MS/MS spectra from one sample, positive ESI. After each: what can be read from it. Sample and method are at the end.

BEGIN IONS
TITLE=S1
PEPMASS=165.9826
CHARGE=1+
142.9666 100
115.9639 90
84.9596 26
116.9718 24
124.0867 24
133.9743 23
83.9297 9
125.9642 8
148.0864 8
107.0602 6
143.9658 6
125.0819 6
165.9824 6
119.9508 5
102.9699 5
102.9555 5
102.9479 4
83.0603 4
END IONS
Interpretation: Reads as inorganic or metal-containing ion. Eluted at 7.7 min.

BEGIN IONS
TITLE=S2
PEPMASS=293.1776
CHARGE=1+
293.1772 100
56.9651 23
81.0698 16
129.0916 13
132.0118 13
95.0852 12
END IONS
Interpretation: Reads as inorganic or metal-containing ion. A better scan would help confirm this. Eluted at 7.7 min.

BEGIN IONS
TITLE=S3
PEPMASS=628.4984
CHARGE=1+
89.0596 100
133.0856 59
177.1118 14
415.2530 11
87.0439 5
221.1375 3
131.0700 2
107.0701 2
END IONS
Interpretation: Tentatively CCCCCCCCCCCCCCOCCOCCOCCOCCOCCOCCOCCOCCOCCO or a related isomer (C32H66O10, [M+NH4]+). Likely class: Organooxygen compounds. Eluted at 7.7 min.
Structure candidates for C32H66O10 [M+NH4]+, most likely first: CCCCCCCCCCCCCCOCCOCCOCCOCCOCCOCCOCCOCCOCCO, p=0.66; other, p=0.34
Assigned peaks: m/z 415.2530 C18H39O10+; m/z 177.1118 C8H17O4+; m/z 133.0856 C6H13O3+; m/z 89.0596 C4H9O2+; m/z 87.0439 C4H7O2+

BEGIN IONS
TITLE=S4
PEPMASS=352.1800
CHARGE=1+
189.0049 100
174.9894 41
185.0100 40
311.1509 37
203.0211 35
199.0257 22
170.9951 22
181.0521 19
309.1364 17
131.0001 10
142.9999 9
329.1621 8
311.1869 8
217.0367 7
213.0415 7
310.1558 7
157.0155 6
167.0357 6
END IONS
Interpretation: Reads as metal adduct ion. Eluted at 7.7 min.

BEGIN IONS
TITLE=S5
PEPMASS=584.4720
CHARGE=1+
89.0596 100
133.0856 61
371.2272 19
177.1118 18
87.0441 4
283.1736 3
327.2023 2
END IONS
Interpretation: Tentatively CCCCCCCCCCCCCCOCCOCCOCCOCCOCCOCCOCCOCCO or a related isomer (C30H62O9, [M+NH4]+). Likely class: Organooxygen compounds. Eluted at 7.7 min.
Structure candidates for C30H62O9 [M+NH4]+, most likely first: CCCCCCCCCCCCCCOCCOCCOCCOCCOCCOCCOCCOCCO, p=0.60; other, p=0.40
Assigned peaks: m/z 371.2272 C16H35O9+; m/z 177.1118 C8H17O4+; m/z 133.0856 C6H13O3+; m/z 89.0596 C4H9O2+; m/z 87.0441 C4H7O2+

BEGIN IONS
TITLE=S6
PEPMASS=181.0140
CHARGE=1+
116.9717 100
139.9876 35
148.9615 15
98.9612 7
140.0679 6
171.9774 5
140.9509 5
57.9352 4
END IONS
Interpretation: Reads as inorganic or metal-containing ion. Eluted at 7.7 min.

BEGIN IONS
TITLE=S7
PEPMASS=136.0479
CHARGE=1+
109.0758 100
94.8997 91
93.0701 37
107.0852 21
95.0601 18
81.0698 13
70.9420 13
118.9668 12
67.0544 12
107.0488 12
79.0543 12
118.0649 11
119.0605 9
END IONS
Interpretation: Low-mass fragments fit 81.0698 C6H9+, 67.0544 C5H7+. No formula scored well. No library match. Eluted at 7.7 min.

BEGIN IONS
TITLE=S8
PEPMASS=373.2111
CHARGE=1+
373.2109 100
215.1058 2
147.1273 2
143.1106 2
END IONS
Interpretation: Tentative composition C21H29N2O4+. Eluted at 7.7 min.

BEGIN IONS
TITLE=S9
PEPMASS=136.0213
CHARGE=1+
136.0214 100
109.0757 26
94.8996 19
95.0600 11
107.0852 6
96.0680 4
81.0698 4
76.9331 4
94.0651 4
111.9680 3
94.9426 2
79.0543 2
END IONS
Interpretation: Reads as inorganic or metal-containing ion. A better scan would help confirm this. Eluted at 7.7 min.

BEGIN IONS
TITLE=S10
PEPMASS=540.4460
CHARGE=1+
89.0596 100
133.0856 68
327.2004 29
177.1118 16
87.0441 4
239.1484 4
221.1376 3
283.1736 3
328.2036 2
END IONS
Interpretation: Tentatively CCCCCCCCCCCCCCOCCOCCOCCOCCOCCOCCOCCO or a related isomer (C28H58O8, [M+NH4]+). Likely class: Organooxygen compounds. Eluted at 7.8 min.
Structure candidates for C28H58O8 [M+NH4]+, most likely first: CCCCCCCCCCCCCCOCCOCCOCCOCCOCCOCCOCCO, p=0.61; other, p=0.39
Assigned peaks: m/z 327.2004 C14H31O8+

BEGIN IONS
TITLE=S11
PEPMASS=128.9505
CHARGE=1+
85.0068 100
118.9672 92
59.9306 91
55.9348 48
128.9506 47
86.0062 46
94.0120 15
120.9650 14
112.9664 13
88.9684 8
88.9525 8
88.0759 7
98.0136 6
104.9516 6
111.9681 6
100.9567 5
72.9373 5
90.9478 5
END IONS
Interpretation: Reads as inorganic or metal-containing ion. Eluted at 7.8 min.

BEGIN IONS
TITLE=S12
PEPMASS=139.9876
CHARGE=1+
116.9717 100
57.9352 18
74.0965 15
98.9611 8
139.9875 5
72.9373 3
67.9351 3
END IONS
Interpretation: Reads as inorganic or metal-containing ion. A better scan would help confirm this. Eluted at 7.8 min.

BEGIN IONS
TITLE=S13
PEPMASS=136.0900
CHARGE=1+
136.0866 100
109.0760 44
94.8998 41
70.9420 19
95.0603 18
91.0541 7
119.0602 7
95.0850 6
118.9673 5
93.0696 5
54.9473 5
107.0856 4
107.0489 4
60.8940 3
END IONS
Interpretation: Low-mass fragments fit 107.0856 C8H11+, 107.0489 C7H7O+, 91.0541 C7H7+. Commonly read as 91.0541 (benzyl or tropylium), though other structures fit. No formula scored well. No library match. Eluted at 7.8 min.

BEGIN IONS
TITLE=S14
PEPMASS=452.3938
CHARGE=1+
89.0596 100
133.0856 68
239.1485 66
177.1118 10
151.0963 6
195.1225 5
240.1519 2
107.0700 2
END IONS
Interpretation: [M+NH4]+ of C24H50O6; probably CCCCCCCCCCCCCCOCCOCCOCCOCCOCCO or a near isomer. Likely class: Organooxygen compounds. Eluted at 7.8 min.
Structure candidates for C24H50O6 [M+NH4]+, most likely first: CCCCCCCCCCCCCCOCCOCCOCCOCCOCCO, p=0.75; other, p=0.25
Assigned peaks: m/z 239.1485 C10H23O6+; m/z 195.1225 C8H19O5+; m/z 151.0963 C6H15O4+

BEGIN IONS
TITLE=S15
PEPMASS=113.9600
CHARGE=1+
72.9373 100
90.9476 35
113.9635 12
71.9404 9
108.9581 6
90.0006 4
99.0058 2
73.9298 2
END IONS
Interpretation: Reads as inorganic or metal-containing ion. Eluted at 7.8 min.

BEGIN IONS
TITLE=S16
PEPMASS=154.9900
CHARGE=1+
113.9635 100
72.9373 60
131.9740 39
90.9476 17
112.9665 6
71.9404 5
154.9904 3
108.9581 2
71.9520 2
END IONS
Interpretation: Reads as inorganic or metal-containing ion. Eluted at 7.8 min.

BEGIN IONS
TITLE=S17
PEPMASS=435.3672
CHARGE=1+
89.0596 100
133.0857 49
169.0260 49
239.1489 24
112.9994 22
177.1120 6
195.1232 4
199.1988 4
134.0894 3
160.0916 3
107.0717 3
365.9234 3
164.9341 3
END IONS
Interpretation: [M+H]+ of C24H50O6; probably CCCCCCCCCCCCCCOCCOCCOCCOCCOCCO or a near isomer. Likely class: Organooxygen compounds. Eluted at 7.8 min.
Structure candidates for C24H50O6 [M+H]+, most likely first: CCCCCCCCCCCCCCOCCOCCOCCOCCOCCO, p=0.71; other, p=0.29
Assigned peaks: m/z 239.1489 C10H23O6+; m/z 195.1232 C8H19O5+

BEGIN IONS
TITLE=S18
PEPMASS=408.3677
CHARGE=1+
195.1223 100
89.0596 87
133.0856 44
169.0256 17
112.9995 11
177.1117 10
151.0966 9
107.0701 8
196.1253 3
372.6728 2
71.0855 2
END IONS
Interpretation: Tentatively 2-[2-[2-(2-tetradecoxyethoxy)ethoxy]ethoxy]ethanol, CCCCCCCCCCCCCCOCCOCCOCCOCCO or a related isomer (C22H46O5, [M+NH4]+). Likely class: Organooxygen compounds. Eluted at 7.8 min.
Structure candidates for C22H46O5 [M+NH4]+, most likely first: 2-[2-[2-(2-tetradecoxyethoxy)ethoxy]ethoxy]ethanol, CCCCCCCCCCCCCCOCCOCCOCCOCCO, p=0.63; other, p=0.37
Assigned peaks: m/z 195.1223 C8H19O5+; m/z 151.0966 C6H15O4+; m/z 107.0701 C4H11O3+

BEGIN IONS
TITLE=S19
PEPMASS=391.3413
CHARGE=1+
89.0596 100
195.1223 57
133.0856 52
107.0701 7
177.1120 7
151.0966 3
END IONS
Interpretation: [M+H]+ of C22H46O5; probably 2-[2-[2-(2-tetradecoxyethoxy)ethoxy]ethoxy]ethanol, CCCCCCCCCCCCCCOCCOCCOCCOCCO or a near isomer. Likely class: Organooxygen compounds. Eluted at 7.8 min.
Structure candidates for C22H46O5 [M+H]+, most likely first: 2-[2-[2-(2-tetradecoxyethoxy)ethoxy]ethoxy]ethanol, CCCCCCCCCCCCCCOCCOCCOCCOCCO, p=0.72; other, p=0.28
Assigned peaks: m/z 195.1223 C8H19O5+; m/z 107.0701 C4H11O3+

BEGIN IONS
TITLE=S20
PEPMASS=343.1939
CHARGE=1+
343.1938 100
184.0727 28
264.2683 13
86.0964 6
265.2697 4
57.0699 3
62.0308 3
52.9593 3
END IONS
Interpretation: Low-mass fragments fit 86.0964 C5H12N+, 57.0699 C4H9+. No formula scored well. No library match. Eluted at 7.8 min.

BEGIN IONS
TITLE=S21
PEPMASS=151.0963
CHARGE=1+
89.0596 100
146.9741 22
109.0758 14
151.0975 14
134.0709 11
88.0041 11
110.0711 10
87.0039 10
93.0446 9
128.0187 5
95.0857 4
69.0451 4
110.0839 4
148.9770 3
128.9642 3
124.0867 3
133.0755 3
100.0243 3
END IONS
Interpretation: [M+H]+ of C6H14O4, probably Triethylene glycol, OCCOCCOCCO. Likely class: Organooxygen compounds. Eluted at 7.8 min.
Structure candidates for C6H14O4 [M+H]+, most likely first: Triethylene glycol, OCCOCCOCCO, p=0.79; other, p=0.21
Assigned peaks: m/z 151.0975 C6H15O4+ (precursor); m/z 89.0596 C4H9O2+ (piece *CCOCCO)

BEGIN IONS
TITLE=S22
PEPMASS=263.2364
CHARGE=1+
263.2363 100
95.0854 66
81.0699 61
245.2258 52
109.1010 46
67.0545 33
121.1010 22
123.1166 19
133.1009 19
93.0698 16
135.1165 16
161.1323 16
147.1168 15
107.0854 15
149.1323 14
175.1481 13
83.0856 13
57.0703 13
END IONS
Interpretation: Ion formula C18H31O+; adduct and structure open. Likely class: Fatty Acyls. Eluted at 7.9 min.
Assigned peaks: m/z 263.2363 C18H31O+ (precursor); m/z 245.2258 C18H29+; m/z 175.1481 C13H19+; m/z 161.1323 C12H17+; m/z 149.1323 C11H17+; m/z 147.1168 C11H15+; m/z 135.1165 C10H15+; m/z 133.1009 C10H13+; m/z 123.1166 C9H15+; m/z 121.1010 C9H13+; m/z 109.1010 C8H13+; m/z 107.0854 C8H11+; m/z 95.0854 C7H11+; m/z 93.0698 C7H9+; m/z 83.0856 C6H11+; m/z 81.0699 C6H9+; m/z 67.0545 C5H7+; m/z 57.0703 C4H9+

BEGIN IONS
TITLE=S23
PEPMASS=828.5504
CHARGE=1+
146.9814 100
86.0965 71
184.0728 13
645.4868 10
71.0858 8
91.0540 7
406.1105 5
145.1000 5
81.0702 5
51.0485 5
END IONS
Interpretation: Probably PC 38:6, C46H80NO8P, as [M+Na]+. Eluted at 7.9 min.
Assigned peaks: m/z 146.9814 C2H5NaO4P+; m/z 145.1000 C11H13+; m/z 91.0540 C7H7+; m/z 86.0965 C5H12N+; m/z 81.0702 C6H9+; m/z 71.0858 C5H11+

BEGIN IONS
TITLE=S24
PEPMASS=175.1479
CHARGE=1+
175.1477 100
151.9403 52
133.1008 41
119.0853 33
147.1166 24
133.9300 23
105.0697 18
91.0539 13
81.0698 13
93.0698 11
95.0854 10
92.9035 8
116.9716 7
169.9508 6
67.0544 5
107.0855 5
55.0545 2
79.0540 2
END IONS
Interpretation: Ion formula C13H19+; adduct and structure open. Eluted at 7.9 min.
Assigned peaks: m/z 175.1477 C13H19+ (precursor); m/z 147.1166 C11H15+; m/z 133.1008 C10H13+; m/z 119.0853 C9H11+; m/z 107.0855 C8H11+; m/z 105.0697 C8H9+; m/z 95.0854 C7H11+; m/z 93.0698 C7H9+; m/z 91.0539 C7H7+; m/z 81.0698 C6H9+; m/z 67.0544 C5H7+

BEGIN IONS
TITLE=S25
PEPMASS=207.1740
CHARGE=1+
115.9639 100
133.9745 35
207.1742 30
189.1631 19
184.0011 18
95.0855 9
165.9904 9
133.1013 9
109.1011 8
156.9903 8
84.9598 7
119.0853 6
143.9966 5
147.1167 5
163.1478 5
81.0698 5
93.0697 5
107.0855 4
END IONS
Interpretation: Ion C14H23O+, likely [M+H]+ of C14H22O; structure open. Much of the strong signal is not assigned to this ion. Eluted at 7.9 min.

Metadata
Source: Mus musculus
Mass spectrometer: Q Exactive
Preparation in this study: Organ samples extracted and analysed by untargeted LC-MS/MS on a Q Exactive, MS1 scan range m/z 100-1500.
Run details: sex: female; material: heart
Project: ABX 3D Mouse Plates 22-28
Accession: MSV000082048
